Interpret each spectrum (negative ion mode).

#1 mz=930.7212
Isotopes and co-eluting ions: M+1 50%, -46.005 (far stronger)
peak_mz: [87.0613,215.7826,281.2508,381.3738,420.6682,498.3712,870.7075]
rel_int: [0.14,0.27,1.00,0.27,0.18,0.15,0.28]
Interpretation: The ion is C52H101NO10P-. tR 15.1 min. CE 25.

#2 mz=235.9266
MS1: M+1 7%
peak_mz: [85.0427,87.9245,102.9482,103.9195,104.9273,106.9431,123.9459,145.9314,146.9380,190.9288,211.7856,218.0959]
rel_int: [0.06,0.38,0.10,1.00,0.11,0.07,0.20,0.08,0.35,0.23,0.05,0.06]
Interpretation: Likely inorganic or metal-containing ion. tR 15.1 min. CE 25.

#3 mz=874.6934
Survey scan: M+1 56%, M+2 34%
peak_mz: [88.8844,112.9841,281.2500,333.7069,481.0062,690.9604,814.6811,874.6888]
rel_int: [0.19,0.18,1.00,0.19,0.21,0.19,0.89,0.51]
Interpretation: A weak lead: PC O-40:1, C48H96NO7P, [M+HCOO]-. tR 15.0 min. CE 25.

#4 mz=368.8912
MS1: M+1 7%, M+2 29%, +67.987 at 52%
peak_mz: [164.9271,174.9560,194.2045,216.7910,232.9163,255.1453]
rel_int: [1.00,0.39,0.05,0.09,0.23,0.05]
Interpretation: Likely inorganic or metal-containing ion. tR 15.0 min. CE 25.

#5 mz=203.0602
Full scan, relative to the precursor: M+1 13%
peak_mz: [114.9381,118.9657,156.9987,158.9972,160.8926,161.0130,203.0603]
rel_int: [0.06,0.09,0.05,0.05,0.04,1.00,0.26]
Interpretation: Losses from the precursor: C3H6 to 161.0130. Candidate ion formulas, none certain: C8H12ClN2O2- (62% of fragment height). tR 15.1 min. CE 25.

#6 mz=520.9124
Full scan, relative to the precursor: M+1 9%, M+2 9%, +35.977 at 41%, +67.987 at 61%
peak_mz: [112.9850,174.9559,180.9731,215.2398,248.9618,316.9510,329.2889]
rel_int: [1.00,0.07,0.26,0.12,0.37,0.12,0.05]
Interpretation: Likely inorganic or metal-containing ion. tR 15.0 min. CE 25.

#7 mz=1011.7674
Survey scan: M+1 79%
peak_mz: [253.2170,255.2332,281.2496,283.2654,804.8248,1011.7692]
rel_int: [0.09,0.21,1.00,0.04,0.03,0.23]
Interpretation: C58H108O11P-; most likely C58H109O11P as [M-H]-. No structure assigned. Likely class: Glycerophospholipids. tR 15.1 min. CE 25.
Possible structures for C58H109O11P [M-H]- (probability): CCCCCCCCC=CCCCCCCCC(=O)OCC(COP(=O)(O)OCC(CO)OC(=O)CCCCCCCCCCCCCCC)OC(=O)CCCCCCCC=CCCCCCCCC (14%) | CCCCCCC=CCCCCCCCC(=O)OCC(COP(=O)(O)OCC(CO)OC(=O)CCCCCCCCCCCCCCCCC)OC(=O)CCCCCCCC=CCCCCCCCC (9%) | CCCCCCCCC=CCCCCCCCC(=O)OCC(COP(=O)(O)OCC(O)COC(=O)CCCCCCCCCCCCCCC)OC(=O)CCCCCCCC=CCCCCCCCC (6%) | something else (71%)
Peak formulas, by exact mass: 1011.7692 precursor | 281.2496 C18H33O2- | 255.2332 C16H31O2-

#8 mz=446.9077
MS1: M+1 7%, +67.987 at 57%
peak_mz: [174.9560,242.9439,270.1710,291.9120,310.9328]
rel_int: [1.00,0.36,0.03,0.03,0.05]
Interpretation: Likely inorganic or metal-containing ion. tR 15.0 min. CE 25.

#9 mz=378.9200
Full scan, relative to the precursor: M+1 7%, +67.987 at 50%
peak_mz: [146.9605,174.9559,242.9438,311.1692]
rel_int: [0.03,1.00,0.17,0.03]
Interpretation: Likely inorganic or metal-containing ion. tR 15.1 min. CE 25.

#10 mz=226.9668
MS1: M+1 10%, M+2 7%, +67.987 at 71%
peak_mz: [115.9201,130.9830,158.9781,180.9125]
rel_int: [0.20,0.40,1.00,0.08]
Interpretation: Likely inorganic or metal-containing ion. tR 15.0 min. CE 25.

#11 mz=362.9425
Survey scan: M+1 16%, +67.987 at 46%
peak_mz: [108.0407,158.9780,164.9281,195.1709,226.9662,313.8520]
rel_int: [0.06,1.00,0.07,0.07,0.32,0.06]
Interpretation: Likely inorganic or metal-containing ion. tR 15.1 min. CE 25.

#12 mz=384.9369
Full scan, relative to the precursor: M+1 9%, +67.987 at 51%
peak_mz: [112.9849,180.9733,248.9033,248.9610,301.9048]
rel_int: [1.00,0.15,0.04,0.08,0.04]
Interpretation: Probably not a sample metabolite as such: salt cluster ion, C6O6F9Na2-. tR 15.1 min. CE 25.

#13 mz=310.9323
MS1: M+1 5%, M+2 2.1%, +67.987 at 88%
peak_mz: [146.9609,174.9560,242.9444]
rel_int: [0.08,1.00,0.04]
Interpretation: Likely inorganic or metal-containing ion. tR 15.0 min. CE 25.

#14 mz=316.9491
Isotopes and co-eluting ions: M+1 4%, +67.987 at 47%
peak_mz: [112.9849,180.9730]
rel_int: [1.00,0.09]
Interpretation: Probably not a sample metabolite as such: salt cluster ion, C5HO6F6Na2-. tR 15.1 min. CE 25.

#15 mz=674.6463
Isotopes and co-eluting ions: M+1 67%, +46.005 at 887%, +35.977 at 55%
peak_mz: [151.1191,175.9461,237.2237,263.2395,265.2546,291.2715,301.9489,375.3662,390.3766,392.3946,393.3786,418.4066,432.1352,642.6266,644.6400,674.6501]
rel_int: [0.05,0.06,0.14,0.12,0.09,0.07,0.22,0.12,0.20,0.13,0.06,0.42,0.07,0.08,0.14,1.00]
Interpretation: C44H84NO3-; most likely C44H85NO3 as [M-H]-. No structure assigned. tR 15.1 min. CE 25.

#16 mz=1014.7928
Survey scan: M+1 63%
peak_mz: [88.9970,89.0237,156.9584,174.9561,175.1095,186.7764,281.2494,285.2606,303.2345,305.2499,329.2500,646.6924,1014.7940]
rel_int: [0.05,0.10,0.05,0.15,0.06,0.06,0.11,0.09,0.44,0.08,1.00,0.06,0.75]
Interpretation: Ion formula probably C61H109NO8P-. tR 15.1 min. CE 25.
Possible structures for C61H110NO8P [M-H]- (probability): CCC=CCC=CCC=CCC=CCC=CCCCCCC(=O)OC(COC=CCCCCCCCCCCCCCC)COP(=O)(O)OCCNC(=O)CCCCCCCCCCCCCCCCC (12%) | CCC=CCC=CCC=CCC=CCC=CCCCCCC(=O)OC(COC=CCCCCCCCCCCCCCCCCCCCCCC)COP(=O)(O)OCCNC(=O)CCCCCCCCC (4%) | CCC=CCC=CCC=CCC=CCC=CCCCCCC(=O)OC(COC=CCCCCCCCCCCCCCCCC)COP(=O)(O)OCCNC(=O)CCCCCCCCCCCCCCC (4%) | CCC=CCC=CCC=CCC=CCC=CCCCCCC(=O)OC(COC=CCCCCCCCCCCCCCCCCCC)COP(=O)(O)OCCNC(=O)CCCCCCCCCCCCC (3%) | CCC=CCC=CCC=CCC=CCC=CCCCCCC(=O)OC(COC=CCCCCCCCCCCCCCCCCCCCCCCCCCC)COP(=O)(O)OCCNC(=O)CCCCC (3%) | something else (74%)
Peak formulas, by exact mass: 1014.7940 precursor | 329.2500 C22H33O2- | 305.2499 C20H33O2- | 303.2345 C20H31O2- | 285.2606 C21H33- | 281.2494 C18H33O2- | 89.0237 C3H5O3-

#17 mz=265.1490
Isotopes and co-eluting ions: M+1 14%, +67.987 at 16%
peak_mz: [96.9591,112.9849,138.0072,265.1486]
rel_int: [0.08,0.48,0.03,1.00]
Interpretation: Ion formula probably C12H25O4S-. This scan alone may not settle the call. tR 15.0 min. CE 25.

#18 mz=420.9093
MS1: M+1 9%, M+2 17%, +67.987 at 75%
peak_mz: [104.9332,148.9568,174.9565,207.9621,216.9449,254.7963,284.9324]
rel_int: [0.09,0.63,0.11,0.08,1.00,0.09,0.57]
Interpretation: Likely inorganic or metal-containing ion. tR 15.0 min. CE 25.

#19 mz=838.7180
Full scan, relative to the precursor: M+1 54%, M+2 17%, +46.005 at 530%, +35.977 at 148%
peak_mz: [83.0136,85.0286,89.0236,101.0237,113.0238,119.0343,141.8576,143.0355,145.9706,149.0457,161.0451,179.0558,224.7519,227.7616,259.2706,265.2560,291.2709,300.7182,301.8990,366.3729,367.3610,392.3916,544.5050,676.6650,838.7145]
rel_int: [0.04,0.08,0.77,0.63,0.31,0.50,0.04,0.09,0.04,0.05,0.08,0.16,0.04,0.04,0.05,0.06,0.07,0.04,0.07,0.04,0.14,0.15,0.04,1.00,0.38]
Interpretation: C50H96NO8-; most likely C50H97NO8 as [M-H]-. No structure assigned. tR 15.0 min. CE 25.

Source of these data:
Species: Homo sapiens
Mass spectrometer: ABI Sciex 6600 TripleTOF
Genotype: circLARP2 knockout
Strain: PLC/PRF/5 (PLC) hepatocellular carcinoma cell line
Material: Cultured cells
Sample: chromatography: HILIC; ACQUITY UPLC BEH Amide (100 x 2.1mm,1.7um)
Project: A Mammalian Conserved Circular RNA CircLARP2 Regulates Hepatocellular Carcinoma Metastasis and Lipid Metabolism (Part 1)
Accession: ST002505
